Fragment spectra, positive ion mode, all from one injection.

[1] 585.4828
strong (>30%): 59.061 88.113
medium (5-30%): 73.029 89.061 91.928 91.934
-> By mass alone: 89.061 C4H9O2+, 88.113 C5H14N+, 73.029 C3H5O2+, 59.061 C2H7N2+. Tentative formulas, best first: C33H65N2O6+ (72% of fragment height). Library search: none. Retention 748 s.

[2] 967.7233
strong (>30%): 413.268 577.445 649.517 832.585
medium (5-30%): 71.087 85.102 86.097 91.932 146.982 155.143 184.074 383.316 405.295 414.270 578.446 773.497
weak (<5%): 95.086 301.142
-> By mass alone: 86.097 C5H12N+, 85.102 C6H13+, 71.087 C5H11+. No confident formula. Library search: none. Retention 779 s.

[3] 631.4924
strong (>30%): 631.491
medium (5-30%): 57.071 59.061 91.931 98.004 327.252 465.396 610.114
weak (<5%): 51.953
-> The ion is C37H68NaO6+. A better scan would help confirm this. Retention 819 s.

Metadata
Organism or sample type: Homo sapiens
Instrument: Q-Exactive
Preparation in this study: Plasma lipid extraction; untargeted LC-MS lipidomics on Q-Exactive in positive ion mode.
Clinical group: early-stage lung cancer
Method: positive mode LC-MS, Q-Exactive
Material: plasma
Study: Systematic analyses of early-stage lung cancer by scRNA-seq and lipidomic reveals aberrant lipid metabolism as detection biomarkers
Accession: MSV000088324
